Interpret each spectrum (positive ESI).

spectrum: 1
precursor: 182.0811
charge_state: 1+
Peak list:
(94.0289 14.3) "C5H4NO+"
(94.0656 21.3) "C6H8N+"
(98.0602 9.8) "C5H8NO+"
(108.0446 11.5) "C6H6NO+"
(108.0810 52.9) "C7H10N+"
(116.9664 25.8)
(122.0604 13.4) "C7H8NO+"
(136.0754 39.2) "C8H10NO+"
(139.9821 33.7)
(140.0706 46.6) "C7H10NO2+"
(154.0861 35.1) "C8H12NO2+"
(164.0166 61.2)
(164.0705 43.0) "C9H10NO2+"
(182.0812 100.0) "C9H12NO3+ precursor"
-> Composition C9H12NO3+; not identified further. Estimated probability 0.98. RT = 2.3 min

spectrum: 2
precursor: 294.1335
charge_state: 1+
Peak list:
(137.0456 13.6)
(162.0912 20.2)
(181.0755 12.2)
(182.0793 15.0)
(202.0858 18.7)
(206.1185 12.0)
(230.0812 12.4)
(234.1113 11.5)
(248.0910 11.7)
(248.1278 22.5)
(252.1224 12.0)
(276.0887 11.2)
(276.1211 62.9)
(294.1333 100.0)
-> Composition C15H20NO5+; not identified further. RT = 2.3 min

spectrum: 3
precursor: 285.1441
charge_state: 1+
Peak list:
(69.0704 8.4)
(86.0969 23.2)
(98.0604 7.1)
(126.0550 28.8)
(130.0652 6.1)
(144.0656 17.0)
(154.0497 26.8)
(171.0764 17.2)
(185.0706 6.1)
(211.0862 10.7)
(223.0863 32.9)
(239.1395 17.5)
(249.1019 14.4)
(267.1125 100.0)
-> Best ion formula, uncertain: C13H21N2O5+. RT = 2.3 min

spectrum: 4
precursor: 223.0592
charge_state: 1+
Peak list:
(82.0655 3.0)
(107.0494 3.9) "C7H7O+"
(109.0653 3.9) "C7H9O+"
(127.0387 3.9) "C6H7O3+"
(135.0443 3.8) "C8H7O2+"
(149.0598 2.8) "C9H9O2+"
(163.0389 4.3) "C9H7O3+"
(177.0546 12.8) "C10H9O3+"
(190.0260 6.3) "C10H6O4+•"
(205.0496 9.6) "C11H9O4+"
(205.0856 3.1)
(207.0306 3.1)
(208.0365 6.3) "C10H8O5+•"
(223.0603 100.0) "C11H11O5+ precursor"
-> C11H11O5+; most likely C11H10O5 as [M+H]+. No structure assigned. A better scan would help confirm this. Estimated probability 0.71. RT = 2.3 min

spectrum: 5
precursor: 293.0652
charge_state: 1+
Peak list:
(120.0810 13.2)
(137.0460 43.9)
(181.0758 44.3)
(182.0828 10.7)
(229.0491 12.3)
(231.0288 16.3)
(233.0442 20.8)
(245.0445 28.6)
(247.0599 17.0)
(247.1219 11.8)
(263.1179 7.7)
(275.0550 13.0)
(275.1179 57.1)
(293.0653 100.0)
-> Precursor loses H2O to 275.0550, CH2O2 to 247.0599, C2H4O2 to 233.0442, CH2O2 + H2O to 229.0491. Fragments with one fitting formula: 137.0460 C5H5N4O+. No confident formula. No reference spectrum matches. RT = 2.3 min

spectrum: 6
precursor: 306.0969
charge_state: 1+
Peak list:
(200.0711 3.8)
(204.0657 5.0) "C11H10NO3+"
(216.0644 3.4)
(218.0812 6.0) "C12H12NO3+"
(220.8207 10.5)
(242.0810 3.9)
(246.0759 100.0) "C13H12NO4+"
(246.1054 5.0)
(260.0921 7.9) "C14H14NO4+"
(260.1283 7.8)
(270.1123 3.6)
(288.0862 8.3)
(288.1226 8.3)
(306.0981 8.8) "C15H16NO6+ precursor"
-> C15H16NO6+; most likely C15H15NO6 as [M+H]+. No structure assigned. Estimated probability 0.72. RT = 2.4 min

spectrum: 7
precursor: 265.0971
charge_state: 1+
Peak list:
(137.0458 0.9)
(185.0710 1.2) "C11H9N2O+"
(206.0838 16.6) "C14H10N2+•"
(207.0917 3.6) "C14H11N2+"
(219.0914 2.2) "C15H11N2+"
(235.0865 2.4) "C15H11N2O+"
(247.0863 12.8) "C16H11N2O+"
(248.0937 0.7)
(265.0969 100.0) "C16H13N2O2+ precursor"
-> [M+H]+ of C16H12N2O2, probably Perlolyrine, OCc1ccc(-c2nccc3c2[nH]c2ccccc23)o1. Estimated probability 0.73. RT = 2.4 min.
Possible structures for C16H12N2O2 [M+H]+ (probability): Perlolyrine, OCc1ccc(-c2nccc3c2[nH]c2ccccc23)o1 0.73; other 0.27

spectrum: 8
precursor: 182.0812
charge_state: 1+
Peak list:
(57.0341 19.3) "C3H5O+"
(69.0703 7.7) "C5H9+"
(80.0497 6.2) "C5H6N+"
(94.0654 6.0) "C6H8N+"
(98.0601 8.2) "C5H8NO+"
(108.0445 18.5) "C6H6NO+"
(114.0550 18.2) "C5H8NO2+"
(116.9665 10.3)
(136.0757 11.8) "C8H10NO+"
(139.9819 14.3)
(140.0705 36.5) "C7H10NO2+"
(164.0165 21.8)
(164.0702 14.7) "C9H10NO2+"
(182.0810 100.0) "C9H12NO3+ precursor"
-> Best ion formula, uncertain: C9H12NO3+. Estimated probability 0.63. RT = 2.4 min

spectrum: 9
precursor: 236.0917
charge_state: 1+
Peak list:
(91.0547 11.8) "C7H7+"
(120.0809 46.9) "C8H10N+"
(121.0650 22.4) "C8H9O+"
(124.0759 9.3) "C7H10NO+"
(147.0678 6.4)
(162.0911 7.4) "C10H12NO+"
(166.0497 9.1) "C8H8NO3+"
(176.0704 30.4) "C10H10NO2+"
(190.0861 43.7) "C11H12NO2+"
(194.0810 7.0) "C10H12NO3+"
(218.0810 100.0) "C12H12NO3+"
(218.1161 16.6)
(221.9722 7.0)
(236.0915 28.9) "C12H14NO4+ precursor"
-> C12H14NO4+; most likely C12H13NO4 as [M+H]+. No structure assigned. Estimated probability 0.83. RT = 2.4 min.
Possible structures for C12H13NO4 [M+H]+ (probability): 2-(2-oxopropanoylamino)-3-phenylpropanoic acid, CC(=O)C(=O)NC(Cc1ccccc1)C(=O)O 0.26; other 0.74

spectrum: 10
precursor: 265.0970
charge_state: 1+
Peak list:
(185.0710 1.1) "C11H9N2O+"
(206.0837 16.2) "C14H10N2+•"
(207.0915 3.6) "C14H11N2+"
(219.0915 2.2) "C15H11N2+"
(235.0865 2.3) "C15H11N2O+"
(247.0863 12.4) "C16H11N2O+"
(248.0932 0.5)
(265.0968 100.0) "C16H13N2O2+ precursor"
-> [M+H]+ of C16H12N2O2, probably Perlolyrine, OCc1ccc(-c2nccc3c2[nH]c2ccccc23)o1. Estimated probability 0.73. RT = 2.5 min.
Possible structures for C16H12N2O2 [M+H]+ (probability): Perlolyrine, OCc1ccc(-c2nccc3c2[nH]c2ccccc23)o1 0.73; other 0.27

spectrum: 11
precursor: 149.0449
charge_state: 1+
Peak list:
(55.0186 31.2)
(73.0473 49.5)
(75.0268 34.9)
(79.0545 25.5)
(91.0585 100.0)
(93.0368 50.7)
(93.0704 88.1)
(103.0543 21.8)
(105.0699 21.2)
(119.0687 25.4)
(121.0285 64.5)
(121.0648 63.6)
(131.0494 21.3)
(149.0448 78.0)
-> Fragments with one fitting formula: 79.0545 C6H7+. No confident formula. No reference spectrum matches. RT = 2.5 min

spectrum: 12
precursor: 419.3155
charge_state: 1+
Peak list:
(57.0705 54.8) "C4H9+"
(71.0861 100.0) "C5H11+"
(85.1018 54.7) "C6H13+"
(110.9861 5.2)
(149.0231 82.9) "C8H5O3+"
(224.2743 11.2)
-> C26H43O4+; most likely C26H42O4 as [M+H]+. No structure assigned. Estimated probability 0.98. RT = 2.5 min.
Possible structures for C26H42O4 [M+H]+ (probability): Diisononyl phthalate, CC(C)CCCCCCOC(=O)c1ccccc1C(=O)OCCCCCCC(C)C 0.30; Bis(3,5,5-trimethylhexyl) phthalate, CC(CCOC(=O)c1ccccc1C(=O)OCCC(C)CC(C)(C)C)CC(C)(C)C 0.05; bis(2,4-dimethylheptyl) benzene-1,2-dicarboxylate, CCCC(C)CC(C)COC(=O)c1ccccc1C(=O)OCC(C)CC(C)CCC 0.03; other 0.62

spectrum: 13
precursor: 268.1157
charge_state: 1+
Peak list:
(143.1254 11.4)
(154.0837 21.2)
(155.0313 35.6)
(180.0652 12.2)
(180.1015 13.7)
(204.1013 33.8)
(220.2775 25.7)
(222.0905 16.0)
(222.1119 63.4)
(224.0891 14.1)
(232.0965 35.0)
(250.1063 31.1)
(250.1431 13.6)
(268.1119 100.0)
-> Precursor loses H2O to 250.1063, CH2O2 to 222.1119, CH2O2 + H2O to 204.1013. No confident formula. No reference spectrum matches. RT = 2.5 min

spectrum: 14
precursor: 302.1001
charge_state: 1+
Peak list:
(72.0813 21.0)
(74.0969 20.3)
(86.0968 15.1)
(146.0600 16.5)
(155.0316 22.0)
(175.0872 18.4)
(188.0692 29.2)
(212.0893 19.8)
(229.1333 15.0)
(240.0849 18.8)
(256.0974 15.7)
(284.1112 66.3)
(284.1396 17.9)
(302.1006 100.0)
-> Best ion formula, uncertain: C14H17NNaO5+. A better scan would help confirm this. RT = 2.5 min

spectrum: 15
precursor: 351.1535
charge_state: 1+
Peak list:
(72.0815 31.2) "C4H10N+"
(74.0970 16.0) "C4H12N+"
(91.0547 20.7) "C7H7+"
(118.0862 9.0) "C5H12NO2+"
(120.0808 38.0) "C8H10N+"
(128.1073 24.7) "C7H14NO+"
(130.0653 69.8) "C9H8N+"
(131.0687 58.7)
(136.0757 16.3) "C8H10NO+"
(166.0862 14.2) "C9H12NO2+"
(194.0419 8.8) "C7H9NNaO4+"
(224.2277 16.9)
(238.0684 92.3) "C9H13NNaO5+"
(351.1524 100.0) "C15H24N2NaO6+ precursor"
-> Best ion formula, uncertain: C15H24N2NaO6+. This ion alone may not settle the call. Estimated probability 0.58. RT = 2.6 min

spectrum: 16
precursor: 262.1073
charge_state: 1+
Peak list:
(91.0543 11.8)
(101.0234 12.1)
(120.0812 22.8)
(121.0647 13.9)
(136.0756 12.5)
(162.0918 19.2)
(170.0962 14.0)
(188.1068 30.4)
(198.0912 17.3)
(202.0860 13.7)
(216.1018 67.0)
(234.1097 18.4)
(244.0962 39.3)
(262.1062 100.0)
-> Precursor loses CH2O2 to 216.1018, C2H4O2 to 202.0860, CH2O2 + H2O to 198.0912, C2H2O3 to 188.1068. Fragments with one fitting formula: 121.0647 C8H9O+, 120.0812 C8H10N+, 101.0234 C4H5O3+, 91.0543 C7H7+. No confident formula. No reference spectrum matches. RT = 2.6 min

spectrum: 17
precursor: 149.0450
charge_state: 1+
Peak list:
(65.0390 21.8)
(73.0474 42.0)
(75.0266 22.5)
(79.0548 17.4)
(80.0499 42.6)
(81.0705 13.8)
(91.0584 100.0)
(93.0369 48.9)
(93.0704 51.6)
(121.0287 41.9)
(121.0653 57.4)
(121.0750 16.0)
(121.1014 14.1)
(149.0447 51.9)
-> Fragments with one fitting formula: 80.0499 C5H6N+, 79.0548 C6H7+. No confident formula. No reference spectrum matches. RT = 2.6 min

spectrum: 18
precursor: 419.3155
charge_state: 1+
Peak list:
(57.0706 46.0) "C4H9+"
(71.0862 100.0) "C5H11+"
(74.0969 10.6)
(85.1017 47.7) "C6H13+"
(86.0969 6.2)
(127.0383 6.1)
(149.0233 80.6) "C8H5O3+"
(177.2090 5.4)
(214.0877 5.3)
(220.0317 14.6)
(220.0593 18.8)
(223.2529 4.7)
(229.9776 5.4)
(303.3116 6.0)
-> C26H43O4+; most likely C26H42O4 as [M+H]+. No structure assigned. Likely class: Benzene and substituted derivatives. Estimated probability 0.95. RT = 2.6 min.
Possible structures for C26H42O4 [M+H]+ (probability): Diisononyl phthalate, CC(C)CCCCCCOC(=O)c1ccccc1C(=O)OCCCCCCC(C)C 0.30; Bis(3,5,5-trimethylhexyl) phthalate, CC(CCOC(=O)c1ccccc1C(=O)OCCC(C)CC(C)(C)C)CC(C)(C)C 0.05; bis(2,4-dimethylheptyl) benzene-1,2-dicarboxylate, CCCC(C)CC(C)COC(=O)c1ccccc1C(=O)OCC(C)CC(C)CCC 0.03; other 0.62

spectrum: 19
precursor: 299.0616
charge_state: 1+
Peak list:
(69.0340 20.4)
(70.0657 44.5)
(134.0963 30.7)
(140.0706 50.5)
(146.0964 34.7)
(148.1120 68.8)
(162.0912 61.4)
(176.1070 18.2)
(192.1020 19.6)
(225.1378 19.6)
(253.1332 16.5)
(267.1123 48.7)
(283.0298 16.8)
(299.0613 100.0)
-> Best ion formula, uncertain: C12H16N2O3PS+. A better scan would help confirm this. RT = 2.6 min

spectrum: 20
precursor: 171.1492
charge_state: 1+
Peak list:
(55.0550 23.9) "C4H7+"
(69.0705 3.2)
(72.0450 98.4) "C3H6NO+"
(81.0701 2.8)
(83.0861 35.0) "C6H11+"
(86.0968 4.4) "C5H12N+"
(89.0714 100.0) "C3H9N2O+"
(97.1011 4.9) "C7H13+"
(100.1124 16.2) "C6H14N+"
(125.0958 3.4)
(128.0621 3.9)
(143.0857 5.7)
(153.0005 30.2)
(171.1492 92.2) "C9H19N2O+ precursor"
-> C9H19N2O+; most likely C9H18N2O as [M+H]+. No structure assigned. Estimated probability 0.89. RT = 2.6 min.
Possible structures for C9H18N2O [M+H]+ (probability): 3-Cyclohexyl-1,1-dimethylurea, CN(C)C(=O)NC1CCCCC1 0.48; other 0.52

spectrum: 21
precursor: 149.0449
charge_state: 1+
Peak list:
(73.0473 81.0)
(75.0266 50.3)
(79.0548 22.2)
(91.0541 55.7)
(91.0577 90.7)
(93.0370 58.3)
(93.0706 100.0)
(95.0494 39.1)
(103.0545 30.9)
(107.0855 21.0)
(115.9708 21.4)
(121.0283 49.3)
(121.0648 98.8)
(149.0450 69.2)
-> The ion at 75.0266 would be the monomer if this is a proton-bound dimer. Fragments with one fitting formula: 95.0494 C6H7O+, 79.0548 C6H7+. No confident formula. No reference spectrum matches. RT = 2.7 min

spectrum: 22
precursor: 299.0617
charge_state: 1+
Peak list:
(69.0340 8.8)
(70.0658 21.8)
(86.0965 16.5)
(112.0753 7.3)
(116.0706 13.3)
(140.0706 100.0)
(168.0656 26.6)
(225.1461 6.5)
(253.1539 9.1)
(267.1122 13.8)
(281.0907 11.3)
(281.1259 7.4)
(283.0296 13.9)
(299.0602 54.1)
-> Fragments with one fitting formula: 86.0965 C5H12N+, 69.0340 C4H5O+. No confident formula. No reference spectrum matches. RT = 2.7 min

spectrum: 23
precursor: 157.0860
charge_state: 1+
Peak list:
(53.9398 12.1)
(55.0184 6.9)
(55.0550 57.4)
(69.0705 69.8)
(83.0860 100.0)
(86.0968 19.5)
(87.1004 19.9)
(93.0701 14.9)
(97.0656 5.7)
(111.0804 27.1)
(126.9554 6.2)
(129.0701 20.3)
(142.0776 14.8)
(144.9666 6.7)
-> Precursor loses CH2O2 to 111.0804, CH2O2 + H2O to 93.0701, C2H2O3 to 83.0860. Fragments with one fitting formula: 111.0804 C7H11O+, 93.0701 C7H9+, 83.0860 C6H11+, 69.0705 C5H9+, 55.0184 C3H3O+. No confident formula. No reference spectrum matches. RT = 2.7 min

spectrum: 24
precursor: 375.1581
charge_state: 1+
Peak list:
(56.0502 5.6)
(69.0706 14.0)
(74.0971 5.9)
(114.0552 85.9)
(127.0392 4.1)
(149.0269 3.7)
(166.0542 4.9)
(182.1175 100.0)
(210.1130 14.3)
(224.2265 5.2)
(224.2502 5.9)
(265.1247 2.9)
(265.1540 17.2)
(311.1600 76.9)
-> Fragments with one fitting formula: 114.0552 C5H8NO2+, 74.0971 C4H12N+. Tentative formulas, best first: C16H27N2O6S+, score 0.37. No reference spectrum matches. RT = 2.7 min

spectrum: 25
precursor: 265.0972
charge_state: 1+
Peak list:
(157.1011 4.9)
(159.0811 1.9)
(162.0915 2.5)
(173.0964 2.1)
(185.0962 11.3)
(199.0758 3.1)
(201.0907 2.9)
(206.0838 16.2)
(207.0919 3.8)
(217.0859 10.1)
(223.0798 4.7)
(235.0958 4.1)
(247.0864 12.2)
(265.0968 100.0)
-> C16H13N2O2+; most likely C16H12N2O2 as [M+H]+. No structure assigned. RT = 2.8 min

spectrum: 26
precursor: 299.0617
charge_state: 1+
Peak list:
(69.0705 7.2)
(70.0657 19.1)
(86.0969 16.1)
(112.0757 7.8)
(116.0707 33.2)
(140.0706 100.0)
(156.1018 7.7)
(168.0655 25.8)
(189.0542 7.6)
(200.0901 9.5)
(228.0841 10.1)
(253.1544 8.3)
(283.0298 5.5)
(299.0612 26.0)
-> Best ion formula, uncertain: C12H16N2O3PS+. A better scan would help confirm this. RT = 2.8 min

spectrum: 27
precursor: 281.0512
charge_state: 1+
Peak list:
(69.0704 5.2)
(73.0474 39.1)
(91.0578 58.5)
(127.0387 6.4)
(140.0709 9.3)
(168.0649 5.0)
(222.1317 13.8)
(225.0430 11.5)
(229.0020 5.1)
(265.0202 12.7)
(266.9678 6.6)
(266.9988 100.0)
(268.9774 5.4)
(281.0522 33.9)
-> Reads as siloxane background ion. Estimated probability 0.95. RT = 2.8 min

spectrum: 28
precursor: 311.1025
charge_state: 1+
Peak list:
(86.0969 4.6)
(152.0702 15.1) "C8H10NO2+"
(180.0654 5.9) "C9H10NO3+"
(209.0702 4.0)
(213.0658 5.7) "C12H9N2O2+"
(222.0788 4.6)
(235.0868 4.2) "C15H11N2O+"
(237.1023 7.7) "C15H13N2O+"
(247.0890 4.1)
(251.0822 16.5) "C15H11N2O2+"
(265.0969 32.2) "C16H13N2O2+"
(283.1082 53.2) "C16H15N2O3+"
(293.0926 33.6) "C17H13N2O3+"
(311.1025 100.0) "C17H15N2O4+ precursor"
-> C17H15N2O4+; most likely C17H14N2O4 as [M+H]+. No structure assigned. Estimated probability 0.85. RT = 2.8 min

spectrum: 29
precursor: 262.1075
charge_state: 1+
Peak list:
(120.0809 3.8) "C8H10N+"
(121.0650 4.6) "C8H9O+"
(172.0760 3.4) "C11H10NO+"
(172.1117 7.5) "C12H14N+"
(188.1079 5.1) "C12H14NO+"
(198.0914 11.6) "C13H12NO+"
(200.1069 34.9) "C13H14NO+"
(202.0852 5.1)
(216.1018 25.8) "C13H14NO2+"
(218.1172 5.5) "C13H16NO2+"
(226.0860 9.0) "C14H12NO2+"
(234.1127 3.7) "C13H16NO3+"
(244.0973 12.5) "C14H14NO3+"
(262.1072 100.0) "C14H16NO4+ precursor"
-> C14H16NO4+; most likely C14H15NO4 as [M+H]+. No structure assigned. Estimated probability 0.84. RT = 2.9 min

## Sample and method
Listed for the study as a whole: Botrytis cinerea, Bacillus subtilis
Mass spectrometer: Q Exactive HF
Method: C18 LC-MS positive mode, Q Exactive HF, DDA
Dataset: Botrytis-Bacillus - Interaction
MassIVE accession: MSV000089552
